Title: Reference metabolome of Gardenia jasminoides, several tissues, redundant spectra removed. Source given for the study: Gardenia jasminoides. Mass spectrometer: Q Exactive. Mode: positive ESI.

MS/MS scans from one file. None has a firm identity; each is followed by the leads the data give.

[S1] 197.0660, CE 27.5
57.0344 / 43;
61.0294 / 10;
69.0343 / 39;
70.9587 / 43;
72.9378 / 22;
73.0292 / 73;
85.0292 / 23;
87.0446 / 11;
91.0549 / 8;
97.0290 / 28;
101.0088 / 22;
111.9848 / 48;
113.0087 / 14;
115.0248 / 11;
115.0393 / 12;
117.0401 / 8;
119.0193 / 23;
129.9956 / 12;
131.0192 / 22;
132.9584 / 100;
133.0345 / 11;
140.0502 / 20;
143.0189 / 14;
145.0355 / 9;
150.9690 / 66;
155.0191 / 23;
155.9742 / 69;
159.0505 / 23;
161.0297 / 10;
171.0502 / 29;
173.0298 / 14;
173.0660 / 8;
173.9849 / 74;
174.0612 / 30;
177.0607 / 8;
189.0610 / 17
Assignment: Precursor loses C3H6 to 155.0191, C6H6 to 119.0193. Low-mass fragments fit 87.0446 C4H7O2+.

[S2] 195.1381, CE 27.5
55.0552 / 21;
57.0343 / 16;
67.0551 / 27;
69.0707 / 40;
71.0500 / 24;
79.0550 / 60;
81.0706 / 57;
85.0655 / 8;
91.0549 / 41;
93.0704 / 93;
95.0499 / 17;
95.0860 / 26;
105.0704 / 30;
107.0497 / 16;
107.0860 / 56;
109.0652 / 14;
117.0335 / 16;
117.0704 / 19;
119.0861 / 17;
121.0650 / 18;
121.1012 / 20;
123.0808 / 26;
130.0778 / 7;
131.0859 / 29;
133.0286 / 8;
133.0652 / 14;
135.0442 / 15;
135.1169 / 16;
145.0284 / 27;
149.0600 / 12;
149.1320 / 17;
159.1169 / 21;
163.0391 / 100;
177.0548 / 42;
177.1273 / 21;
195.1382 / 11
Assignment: The ion is C12H19O2+.
Peaks: 55.0552 C4H7+ (C8H12O2 lost); 57.0343 C3H5O+ (C9H14O lost); 67.0551 C5H7+ (C7H12O2 lost); 69.0707 C5H9+ (C7H10O2 lost); 71.0500 C4H7O+ (C8H12O lost); 79.0550 C6H7+ (C6H12O2 lost); 81.0706 C6H9+ (C6H10O2 lost); 85.0655 C5H9O+ (C7H10O lost); 91.0549 C7H7+ (C5H12O2 lost); 93.0704 C7H9+ (C5H10O2 lost); 95.0499 C6H7O+ (C6H12O lost); 95.0860 C7H11+ (C5H8O2 lost); 105.0704 C8H9+ (C4H10O2 lost); 107.0497 C7H7O+ (C5H12O lost); 107.0860 C8H11+ (C4H8O2 lost); 109.0652 C7H9O+ (C5H10O lost); 117.0704 C9H9+ (C3H10O2 lost); 119.0861 C9H11+ (C3H8O2 lost); 121.0650 C8H9O+ (C4H10O lost); 121.1012 C9H13+ (C3H6O2 lost); 123.0808 C8H11O+ (C4H8O lost); 131.0859 C10H11+ (C2H8O2 lost); 133.0652 C9H9O+ (C3H10O lost); 135.1169 C10H15+ (C2H4O2 lost); 149.1320 C11H17+ (CH2O2 lost); 159.1169 C12H15+ (2 H2O lost); 177.1273 C12H17O+ (H2O lost); 195.1382 C12H19O2+ precursor

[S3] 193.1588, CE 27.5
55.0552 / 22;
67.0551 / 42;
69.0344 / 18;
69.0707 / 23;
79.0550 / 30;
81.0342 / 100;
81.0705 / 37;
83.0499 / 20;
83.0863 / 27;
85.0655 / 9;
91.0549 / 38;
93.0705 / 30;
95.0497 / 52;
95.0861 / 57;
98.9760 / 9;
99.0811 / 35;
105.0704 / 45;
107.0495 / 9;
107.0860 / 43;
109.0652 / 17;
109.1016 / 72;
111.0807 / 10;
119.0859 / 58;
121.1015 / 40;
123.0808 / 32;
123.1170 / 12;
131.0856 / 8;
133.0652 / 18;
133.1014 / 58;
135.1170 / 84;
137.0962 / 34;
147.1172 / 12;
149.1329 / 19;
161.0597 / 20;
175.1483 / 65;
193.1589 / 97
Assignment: Likely formula C13H20O ([M+H]+, ion C13H21O+).
Peaks: 55.0552 C4H7+ (C9H14O lost); 67.0551 C5H7+ (C8H14O lost); 69.0344 C4H5O+ (C9H16 lost); 69.0707 C5H9+ (C8H12O lost); 79.0550 C6H7+ (C7H14O lost); 81.0342 C5H5O+ (C8H16 lost); 81.0705 C6H9+ (C7H12O lost); 83.0499 C5H7O+ (C8H14 lost); 83.0863 C6H11+ (C7H10O lost); 85.0655 C5H9O+ (C8H12 lost); 91.0549 C7H7+ (C6H14O lost); 93.0705 C7H9+ (C6H12O lost); 95.0497 C6H7O+ (C7H14 lost); 95.0861 C7H11+ (C6H10O lost); 99.0811 C6H11O+ (C7H10 lost); 105.0704 C8H9+ (C5H12O lost); 107.0495 C7H7O+ (C6H14 lost); 107.0860 C8H11+ (C5H10O lost); 109.0652 C7H9O+ (C6H12 lost); 109.1016 C8H13+ (C5H8O lost); 111.0807 C7H11O+ (C6H10 lost); 119.0859 C9H11+ (C4H10O lost); 121.1015 C9H13+ (C4H8O lost); 123.0808 C8H11O+ (C5H10 lost); 123.1170 C9H15+ (C4H6O lost); 131.0856 C10H11+ (C3H10O lost); 133.1014 C10H13+ (C3H8O lost); 135.1170 C10H15+ (C3H6O lost); 137.0962 C9H13O+ (C4H8 lost); 147.1172 C11H15+ (C2H6O lost); 149.1329 C11H17+ (C2H4O lost); 175.1483 C13H19+ (H2O lost); 193.1589 C13H21O+ precursor
Ranked candidates for C13H20O [M+H]+: beta-ionone, CC(=O)C=CC1=C(C)CCCC1(C)C 0.17; pseudoionone, CC(=O)C=CC=C(C)CCC=C(C)C 0.12; 11-methyldodeca-3,5,7-trien-2-one, CC(=O)C=CC=CC=CCCC(C)C 0.11; trideca-3,5,7-trien-2-one, CCCCCC=CC=CC=CC(C)=O 0.10; 2-(2,6-dimethylhept-5-enyl)furan, CC(C)=CCCC(C)Cc1ccco1 0.06; other 0.44

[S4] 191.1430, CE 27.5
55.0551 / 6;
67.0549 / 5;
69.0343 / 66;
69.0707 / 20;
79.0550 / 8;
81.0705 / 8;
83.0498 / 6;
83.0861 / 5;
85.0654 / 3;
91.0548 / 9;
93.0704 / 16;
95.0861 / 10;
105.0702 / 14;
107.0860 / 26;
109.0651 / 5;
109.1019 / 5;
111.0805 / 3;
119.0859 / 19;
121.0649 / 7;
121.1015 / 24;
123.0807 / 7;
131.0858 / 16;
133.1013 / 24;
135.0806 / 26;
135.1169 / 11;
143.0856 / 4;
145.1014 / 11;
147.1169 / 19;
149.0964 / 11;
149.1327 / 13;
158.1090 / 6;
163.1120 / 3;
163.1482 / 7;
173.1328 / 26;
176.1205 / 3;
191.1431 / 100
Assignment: Likely formula C13H18O ([M+H]+, ion C13H19O+).
Peaks: 55.0551 C4H7+ (C9H12O lost); 67.0549 C5H7+ (C8H12O lost); 69.0343 C4H5O+ (C9H14 lost); 69.0707 C5H9+ (C8H10O lost); 79.0550 C6H7+ (C7H12O lost); 81.0705 C6H9+ (C7H10O lost); 83.0498 C5H7O+ (C8H12 lost); 83.0861 C6H11+ (C7H8O lost); 85.0654 C5H9O+ (C8H10 lost); 91.0548 C7H7+ (C6H12O lost); 93.0704 C7H9+ (C6H10O lost); 95.0861 C7H11+ (C6H8O lost); 105.0702 C8H9+ (C5H10O lost); 107.0860 C8H11+ (C5H8O lost); 109.0651 C7H9O+ (C6H10 lost); 109.1019 C8H13+ (C5H6O lost); 111.0805 C7H11O+ (C6H8 lost); 119.0859 C9H11+ (C4H8O lost); 121.0649 C8H9O+ (C5H10 lost); 121.1015 C9H13+ (C4H6O lost); 123.0807 C8H11O+ (C5H8 lost); 131.0858 C10H11+ (C3H8O lost); 133.1013 C10H13+ (C3H6O lost); 135.0806 C9H11O+ (C4H8 lost); 135.1169 C10H15+ (C3H4O lost); 143.0856 C11H11+ (C2H8O lost); 145.1014 C11H13+ (C2H6O lost); 147.1169 C11H15+ (C2H4O lost); 149.0964 C10H13O+ (C3H6 lost); 149.1327 C11H17+ (C2H2O lost); 163.1120 C11H15O+ (C2H4 lost); 163.1482 C12H19+ (CO lost); 173.1328 C13H17+ (H2O lost); 191.1431 C13H19O+ precursor
Ranked candidates for C13H18O [M+H]+: Damascenone, CC=CC(=O)C1=C(C)C=CCC1(C)C 0.17; 4-[(E)-but-2-enylidene]-3,5,5-trimethylcyclohex-2-en-1-one, CC=CC=C1C(C)=CC(=O)CC1(C)C 0.14; 4,8,8a-trimethyl-1,4a,5,6-tetrahydronaphthalen-2-one, CC1=CC(=O)CC2(C)C(C)=CCCC12 0.05; other 0.64

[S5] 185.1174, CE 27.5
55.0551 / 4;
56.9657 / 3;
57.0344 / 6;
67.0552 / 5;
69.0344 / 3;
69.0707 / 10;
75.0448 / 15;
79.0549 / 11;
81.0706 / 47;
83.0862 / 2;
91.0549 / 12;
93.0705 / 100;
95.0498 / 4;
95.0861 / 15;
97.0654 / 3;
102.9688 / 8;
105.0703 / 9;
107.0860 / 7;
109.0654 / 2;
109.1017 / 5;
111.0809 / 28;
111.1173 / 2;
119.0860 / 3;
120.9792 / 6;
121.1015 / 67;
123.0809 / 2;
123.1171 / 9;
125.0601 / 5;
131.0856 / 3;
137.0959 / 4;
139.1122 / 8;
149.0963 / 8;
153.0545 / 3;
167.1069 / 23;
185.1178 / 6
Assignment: Likely formula C10H16O3 ([M+H]+, ion C10H17O3+).
Peaks: 55.0551 C4H7+ (C6H10O3 lost); 57.0344 C3H5O+ (C7H12O2 lost); 67.0552 C5H7+ (C5H10O3 lost); 69.0707 C5H9+ (C5H8O3 lost); 75.0448 C3H7O2+ (C7H10O lost); 79.0549 C6H7+ (C4H10O3 lost); 81.0706 C6H9+ (C4H8O3 lost); 91.0549 C7H7+ (C3H10O3 lost); 93.0705 C7H9+ (C3H8O3 lost); 95.0861 C7H11+ (C3H6O3 lost); 105.0703 C8H9+ (C2H8O3 lost); 107.0860 C8H11+ (C2H6O3 lost); 109.1017 C8H13+ (C2H4O3 lost); 111.0809 C7H11O+ (C3H6O2 lost); 121.1015 C9H13+ (CH2O2 + H2O lost); 123.1171 C9H15+ (CH2O3 lost); 125.0601 C7H9O2+ (C3H8O lost); 139.1122 C9H15O+ (CH2O2 lost); 149.0963 C10H13O+ (2 H2O lost); 167.1069 C10H15O2+ (H2O lost); 185.1178 C10H17O3+ precursor

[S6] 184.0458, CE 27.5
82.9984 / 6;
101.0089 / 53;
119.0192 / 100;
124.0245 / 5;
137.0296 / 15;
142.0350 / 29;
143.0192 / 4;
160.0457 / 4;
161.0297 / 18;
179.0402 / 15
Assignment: Likely magnesium adduct ion: MgC6H10NO4+.

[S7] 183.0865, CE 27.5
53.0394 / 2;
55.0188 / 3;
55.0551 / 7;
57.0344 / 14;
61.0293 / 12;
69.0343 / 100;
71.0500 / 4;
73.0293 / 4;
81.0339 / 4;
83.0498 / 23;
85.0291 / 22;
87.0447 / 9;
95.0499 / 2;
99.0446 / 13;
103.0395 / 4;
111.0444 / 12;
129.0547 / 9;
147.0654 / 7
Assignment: Likely Mannitol, OCC(O)C(O)C(O)C(O)CO or a close isomer (C6H14O6, [M+H]+).
Peaks: 55.0551 C4H7+ (C2H8O6 lost); 57.0344 C3H5O+ (C3H10O5 lost); 61.0293 C2H5O2+ (C4H10O4 lost); 69.0343 C4H5O+ (C2H10O5 lost); 71.0500 C4H7O+ (C2H8O5 lost); 83.0498 C5H7O+ (CH8O5 lost); 85.0291 C4H5O2+ (C2H10O4 lost); 87.0447 C4H7O2+ (C2H8O4 lost); 99.0446 C5H7O2+ (CH8O4 lost); 111.0444 C6H7O2+ (H8O4 lost); 129.0547 C6H9O3+ (3 H2O lost); 147.0654 C6H11O4+ (2 H2O lost)
Ranked candidates for C6H14O6 [M+H]+: Mannitol, OCC(O)C(O)C(O)C(O)CO 0.90; other 0.10

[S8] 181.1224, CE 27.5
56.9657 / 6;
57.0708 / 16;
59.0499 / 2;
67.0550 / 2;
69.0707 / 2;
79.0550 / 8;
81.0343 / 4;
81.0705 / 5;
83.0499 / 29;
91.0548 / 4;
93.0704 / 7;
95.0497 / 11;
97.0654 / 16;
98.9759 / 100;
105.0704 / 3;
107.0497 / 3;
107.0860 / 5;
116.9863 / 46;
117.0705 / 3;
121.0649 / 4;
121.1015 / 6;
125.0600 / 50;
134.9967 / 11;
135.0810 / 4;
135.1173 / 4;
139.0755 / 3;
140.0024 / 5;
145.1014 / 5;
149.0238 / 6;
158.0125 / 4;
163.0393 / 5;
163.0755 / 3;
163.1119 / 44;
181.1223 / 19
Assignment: Likely formula C11H16O2 ([M+H]+, ion C11H17O2+).
Peaks: 57.0708 C4H9+ (C7H8O2 lost); 79.0550 C6H7+ (C5H10O2 lost); 81.0343 C5H5O+ (C6H12O lost); 81.0705 C6H9+ (C5H8O2 lost); 83.0499 C5H7O+ (C6H10O lost); 93.0704 C7H9+ (C4H8O2 lost); 95.0497 C6H7O+ (C5H10O lost); 97.0654 C6H9O+ (C5H8O lost); 107.0860 C8H11+ (C3H6O2 lost); 121.0649 C8H9O+ (C3H8O lost); 121.1015 C9H13+ (C2H4O2 lost); 125.0600 C7H9O2+ (C4H8 lost); 145.1014 C11H13+ (2 H2O lost); 163.1119 C11H15O+ (H2O lost); 181.1223 C11H17O2+ precursor

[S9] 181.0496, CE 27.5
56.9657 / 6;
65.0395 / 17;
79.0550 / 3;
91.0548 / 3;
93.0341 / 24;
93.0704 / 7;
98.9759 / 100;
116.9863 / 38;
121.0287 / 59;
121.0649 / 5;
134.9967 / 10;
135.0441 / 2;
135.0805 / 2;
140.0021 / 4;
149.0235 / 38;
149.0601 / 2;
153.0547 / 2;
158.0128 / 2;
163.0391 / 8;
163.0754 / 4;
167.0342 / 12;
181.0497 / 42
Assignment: The ion is C9H9O4+.
Peaks: 65.0395 C5H5+ (C4H4O4 lost); 93.0341 C6H5O+ (C3H4O3 lost); 93.0704 C7H9+ (C2O4 lost); 121.0287 C7H5O2+ (C2H4O2 lost); 149.0235 C8H5O3+ (CH4O lost); 163.0391 C9H7O3+ (H2O lost); 167.0342 C8H7O4+ (CH2 lost); 181.0497 C9H9O4+ precursor

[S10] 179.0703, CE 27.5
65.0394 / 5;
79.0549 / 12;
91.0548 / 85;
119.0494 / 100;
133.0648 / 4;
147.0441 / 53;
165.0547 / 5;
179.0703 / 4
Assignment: Tentatively Methyl 4-hydroxycinnamate, COC(=O)C=Cc1ccc(O)cc1 (C10H10O3, [M+H]+).
Peaks: 65.0394 C5H5+ (C5H6O3 lost); 79.0549 C6H7+ (C4H4O3 lost); 91.0548 C7H7+ (C3H4O3 lost); 119.0494 C8H7O+ (C2H4O2 lost); 147.0441 C9H7O2+ (CH4O lost); 165.0547 C9H9O3+ (CH2 lost); 179.0703 C10H11O3+ precursor
Ranked candidates for C10H10O3 [M+H]+: Methyl 4-hydroxycinnamate, COC(=O)C=Cc1ccc(O)cc1 0.68; other 0.32

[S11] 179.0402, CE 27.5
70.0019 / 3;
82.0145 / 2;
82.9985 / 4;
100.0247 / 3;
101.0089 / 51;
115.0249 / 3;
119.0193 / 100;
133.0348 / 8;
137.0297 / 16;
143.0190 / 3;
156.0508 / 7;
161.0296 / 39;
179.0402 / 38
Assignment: Precursor loses H2O to 161.0296, C2H2O to 137.0297, C2H4O2 to 119.0193.

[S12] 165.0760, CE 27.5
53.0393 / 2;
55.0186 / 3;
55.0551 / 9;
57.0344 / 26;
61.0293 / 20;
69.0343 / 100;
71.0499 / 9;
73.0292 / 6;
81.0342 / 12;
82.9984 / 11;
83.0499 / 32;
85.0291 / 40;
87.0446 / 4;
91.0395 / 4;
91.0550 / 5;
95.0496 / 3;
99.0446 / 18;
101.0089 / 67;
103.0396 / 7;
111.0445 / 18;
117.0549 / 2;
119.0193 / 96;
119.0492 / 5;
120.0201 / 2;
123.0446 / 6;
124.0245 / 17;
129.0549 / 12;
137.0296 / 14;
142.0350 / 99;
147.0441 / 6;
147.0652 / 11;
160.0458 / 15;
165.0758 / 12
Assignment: Likely formula C6H12O5 ([M+H]+, ion C6H13O5+).

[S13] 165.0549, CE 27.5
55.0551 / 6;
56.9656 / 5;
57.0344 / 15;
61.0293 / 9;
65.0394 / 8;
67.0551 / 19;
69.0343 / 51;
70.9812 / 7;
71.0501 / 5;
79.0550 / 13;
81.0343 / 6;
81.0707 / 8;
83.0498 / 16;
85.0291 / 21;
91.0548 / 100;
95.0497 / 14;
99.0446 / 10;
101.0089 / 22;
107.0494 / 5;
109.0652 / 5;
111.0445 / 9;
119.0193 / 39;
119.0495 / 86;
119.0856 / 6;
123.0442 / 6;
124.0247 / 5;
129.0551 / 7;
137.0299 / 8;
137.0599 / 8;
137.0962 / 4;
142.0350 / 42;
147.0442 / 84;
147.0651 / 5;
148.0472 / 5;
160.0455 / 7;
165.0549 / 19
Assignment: Best ion formula, uncertain: C9H9O3+. The call may need more than this one scan.
Peaks: 57.0344 C3H5O+ (C6H4O2 lost); 61.0293 C2H5O2+ (C7H4O lost); 65.0394 C5H5+ (C4H4O3 lost); 67.0551 C5H7+ (C4H2O3 lost); 69.0343 C4H5O+ (C5H4O2 lost); 79.0550 C6H7+ (C3H2O3 lost); 81.0343 C5H5O+ (C4H4O2 lost); 81.0707 C6H9+ (C3O3 lost); 83.0498 C5H7O+ (C4H2O2 lost); 85.0291 C4H5O2+ (C5H4O lost); 91.0548 C7H7+ (C2H2O3 lost); 95.0497 C6H7O+ (C3H2O2 lost); 99.0446 C5H7O2+ (C4H2O lost); 107.0494 C7H7O+ (C2H2O2 lost); 109.0652 C7H9O+ (C2O2 lost); 111.0445 C6H7O2+ (C3H2O lost); 119.0495 C8H7O+ (CH2O2 lost); 123.0442 C7H7O2+ (C2H2O lost); 137.0599 C8H9O2+ (CO lost); 147.0442 C9H7O2+ (H2O lost); 165.0549 C9H9O3+ precursor

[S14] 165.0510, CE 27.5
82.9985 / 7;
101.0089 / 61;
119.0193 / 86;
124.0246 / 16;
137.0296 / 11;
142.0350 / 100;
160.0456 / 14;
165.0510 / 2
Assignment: Likely magnesium adduct ion: MgC6H9N2O2+.

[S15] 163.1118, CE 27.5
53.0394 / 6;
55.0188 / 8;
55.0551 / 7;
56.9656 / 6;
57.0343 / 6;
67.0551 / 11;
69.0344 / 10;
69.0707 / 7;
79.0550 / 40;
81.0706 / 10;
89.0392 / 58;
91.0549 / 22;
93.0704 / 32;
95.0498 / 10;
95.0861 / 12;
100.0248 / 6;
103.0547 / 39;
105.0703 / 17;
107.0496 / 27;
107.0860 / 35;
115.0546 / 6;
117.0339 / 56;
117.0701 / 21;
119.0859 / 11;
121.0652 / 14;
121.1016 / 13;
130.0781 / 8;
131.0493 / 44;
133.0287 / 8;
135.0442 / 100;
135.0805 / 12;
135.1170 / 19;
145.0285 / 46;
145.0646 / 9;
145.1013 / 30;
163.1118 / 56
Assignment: The ion is C11H15O+.
Peaks: 53.0394 C4H5+ (C7H10O lost); 55.0188 C3H3O+ (C8H12 lost); 55.0551 C4H7+ (C7H8O lost); 57.0343 C3H5O+ (C8H10 lost); 67.0551 C5H7+ (C6H8O lost); 69.0344 C4H5O+ (C7H10 lost); 69.0707 C5H9+ (C6H6O lost); 79.0550 C6H7+ (C5H8O lost); 81.0706 C6H9+ (C5H6O lost); 89.0392 C7H5+ (C4H10O lost); 91.0549 C7H7+ (C4H8O lost); 93.0704 C7H9+ (C4H6O lost); 95.0498 C6H7O+ (C5H8 lost); 95.0861 C7H11+ (C4H4O lost); 103.0547 C8H7+ (C3H8O lost); 105.0703 C8H9+ (C3H6O lost); 107.0496 C7H7O+ (C4H8 lost); 107.0860 C8H11+ (C3H4O lost); 115.0546 C9H7+ (C2H8O lost); 117.0701 C9H9+ (C2H6O lost); 119.0859 C9H11+ (C2H4O lost); 121.0652 C8H9O+ (C3H6 lost); 121.1016 C9H13+ (C2H2O lost); 135.0805 C9H11O+ (C2H4 lost); 135.1170 C10H15+ (CO lost); 145.1013 C11H13+ (H2O lost); 163.1118 C11H15O+ precursor
Ranked candidates for C11H16O2 [M+H-H2O]+: Dihydroactinidiolide, CC1(C)CCCC2(C)OC(=O)C=C12 0.30; other 0.70

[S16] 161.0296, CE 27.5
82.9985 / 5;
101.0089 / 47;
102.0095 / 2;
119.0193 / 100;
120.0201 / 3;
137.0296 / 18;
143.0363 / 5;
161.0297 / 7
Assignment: Likely magnesium adduct ion: MgC4H9O5+.
